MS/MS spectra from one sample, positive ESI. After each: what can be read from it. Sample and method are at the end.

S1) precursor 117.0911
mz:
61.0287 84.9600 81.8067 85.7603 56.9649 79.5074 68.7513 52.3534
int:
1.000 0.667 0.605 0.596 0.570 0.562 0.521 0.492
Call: C6H13O2+; most likely C6H12O2 as [M+H]+. No structure assigned. Some main peaks are unassigned, so the spectrum may be mixed. The spectrum may be mixed. Retention 1.6 min. Collision energy 35.

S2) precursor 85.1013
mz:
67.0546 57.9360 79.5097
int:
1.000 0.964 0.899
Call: Best ion formula, uncertain: C6H13+. A better scan would help confirm this. Some main peaks are unassigned, so the spectrum may be mixed. The spectrum may be mixed. Retention 1.5 min. Collision energy 35.

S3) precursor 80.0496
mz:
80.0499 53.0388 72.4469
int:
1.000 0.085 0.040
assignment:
[C5H6N+ precursor] [C4H5+ loss of HCN] -
Call: The ion is C5H6N+. A better scan would help confirm this. (p = 0.95). Retention 1.6 min. Collision energy 35.

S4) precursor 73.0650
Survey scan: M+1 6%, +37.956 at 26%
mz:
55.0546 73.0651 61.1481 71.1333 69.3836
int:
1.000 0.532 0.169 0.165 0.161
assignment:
[C4H7+ loss of H2O] [C4H9O+ precursor] - - -
Call: C4H9O+; most likely C4H8O as [M+H]+. No structure assigned. A better scan would help confirm this. (p = 0.90). Retention 1.6 min. Collision energy 35.
Ranked candidates for C4H8O [M+H]+: Butanone, CCC(C)=O 28% | 2-methylpropanal, CC(C)C=O 12% | Tetrahydrofuran, C1CCOC1 6% | 3-Buten-1-ol, C=CCCO 5% | Cyclobutanol, OC1CCC1 3% | other 46%

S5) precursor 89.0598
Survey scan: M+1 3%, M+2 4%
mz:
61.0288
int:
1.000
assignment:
[C2H5O2+ loss of C2H4]
Call: C4H9O2+; most likely C4H8O2 as [M+H]+. No structure assigned. (p = 0.78). Retention 1.5 min. Collision energy 35.
Ranked candidates for C4H8O2 [M+H]+: Ethyl acetate, CCOC(C)=O 32% | Isopropyl formate, CC(C)OC=O 9% | 1,3-Dioxane, C1COCOC1 3% | other 56%

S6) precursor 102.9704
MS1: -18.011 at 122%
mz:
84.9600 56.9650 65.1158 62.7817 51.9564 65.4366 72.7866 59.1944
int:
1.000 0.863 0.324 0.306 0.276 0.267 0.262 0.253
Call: Reads as inorganic or metal-containing ion. A better scan would help confirm this. (p = 0.78). Retention 1.6 min. Collision energy 35.

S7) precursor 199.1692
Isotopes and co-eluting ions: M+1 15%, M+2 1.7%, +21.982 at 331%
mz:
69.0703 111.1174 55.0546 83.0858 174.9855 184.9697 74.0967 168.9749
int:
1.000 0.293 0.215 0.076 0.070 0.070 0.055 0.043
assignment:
[C5H9+] [C8H15+ loss of C4H8O2] [C4H7+] [C6H11+] - - - -
Call: C12H23O2+; most likely C12H22O2 as [M+H]+. No structure assigned. (p = 0.88). Retention 1.5 min. Collision energy 35.

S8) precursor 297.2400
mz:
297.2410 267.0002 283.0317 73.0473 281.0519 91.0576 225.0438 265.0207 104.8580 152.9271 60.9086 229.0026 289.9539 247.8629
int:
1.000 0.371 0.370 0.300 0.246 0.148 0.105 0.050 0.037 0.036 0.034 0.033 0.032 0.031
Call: The ion is C16H34NaO3+. This ion alone may not settle the call. Some main peaks are unassigned, so the spectrum may be mixed. The spectrum may be mixed. Retention 1.5 min. Collision energy 35.

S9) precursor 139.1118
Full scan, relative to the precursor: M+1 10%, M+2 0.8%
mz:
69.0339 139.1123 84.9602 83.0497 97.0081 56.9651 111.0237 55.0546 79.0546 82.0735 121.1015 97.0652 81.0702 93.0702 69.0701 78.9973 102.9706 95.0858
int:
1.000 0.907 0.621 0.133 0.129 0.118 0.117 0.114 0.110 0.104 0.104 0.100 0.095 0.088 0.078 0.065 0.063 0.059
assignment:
[C4H5O+ loss of C5H10] [C9H15O+ precursor] - [C5H7O+ loss of C4H8] - - - [C4H7+ loss of C5H8O] [C6H7+ loss of C3H8O] - [C9H13+ loss of H2O] [C6H9O+ loss of C3H6] [C6H9+ loss of C3H6O] [C7H9+ loss of C2H6O] [C5H9+ loss of C4H6O] - - [C7H11+ loss of C2H4O]
Call: C9H15O+; most likely C9H14O as [M+H]+. No structure assigned. (p = 0.84). Retention 1.6 min. Collision energy 35.
Ranked candidates for C9H14O [M+H]+: Isophorone, CC1=CC(=O)CC(C)(C)C1 49% | 3,4,5-trimethylcyclohex-2-en-1-one, CC1=CC(=O)CC(C)C1C 9% | 3,5-dimethylcyclohept-2-en-1-one, CC1=CC(=O)CCC(C)C1 5% | 5-ethyl-3-methylcyclohex-2-en-1-one, CCC1CC(=O)C=C(C)C1 5% | other 32%

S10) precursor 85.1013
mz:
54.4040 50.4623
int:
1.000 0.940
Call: Best ion formula, uncertain: C6H13+. A better scan would help confirm this. Some main peaks are unassigned, so the spectrum may be mixed. The spectrum may be mixed. Retention 1.6 min. Collision energy 35.

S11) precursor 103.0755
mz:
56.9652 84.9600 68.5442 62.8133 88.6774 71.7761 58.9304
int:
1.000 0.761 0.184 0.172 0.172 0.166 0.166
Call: The ion is C5H11O2+. Some main peaks are unassigned, so the spectrum may be mixed. The spectrum may be mixed. Retention 1.5 min. Collision energy 35.

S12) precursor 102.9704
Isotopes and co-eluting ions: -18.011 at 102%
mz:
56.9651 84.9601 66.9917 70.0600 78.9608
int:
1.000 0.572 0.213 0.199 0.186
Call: Reads as inorganic or metal-containing ion. (p = 0.65). Retention 1.5 min. Collision energy 35.

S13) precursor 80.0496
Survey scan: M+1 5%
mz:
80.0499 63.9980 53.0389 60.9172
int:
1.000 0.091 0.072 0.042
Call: Best ion formula, uncertain: C5H6N+. Retention 1.5 min. Collision energy 35.

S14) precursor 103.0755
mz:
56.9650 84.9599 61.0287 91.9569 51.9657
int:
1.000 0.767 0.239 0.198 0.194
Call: The ion is C5H11O2+. A better scan would help confirm this. Some main peaks are unassigned, so the spectrum may be mixed. The spectrum may be mixed. Retention 1.6 min. Collision energy 35.

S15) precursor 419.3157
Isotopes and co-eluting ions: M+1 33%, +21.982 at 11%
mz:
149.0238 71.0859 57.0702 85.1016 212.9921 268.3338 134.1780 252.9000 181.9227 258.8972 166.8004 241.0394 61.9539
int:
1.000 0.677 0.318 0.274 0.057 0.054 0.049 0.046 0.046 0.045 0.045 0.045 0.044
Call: Formula candidates: C26H43O4+ (score 0.80, explains 60%). If right, neutral C26H42O4, [M+H]+. Under C26H43O4+: peaks explained: 149.0238 C8H5O3+, 85.1016 C6H13+, 71.0859 C5H11+, 57.0702 C4H9+. Retention 1.6 min. Collision energy 35.

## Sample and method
Organism: Vibrio cholerae
Mass spectrometer: Thermo Fusion Orbitrap
Run details: strain: N16961 background; method: rp pos; material: bacterial cells; factor: mutanat; sample source: Bacterial origin
Project: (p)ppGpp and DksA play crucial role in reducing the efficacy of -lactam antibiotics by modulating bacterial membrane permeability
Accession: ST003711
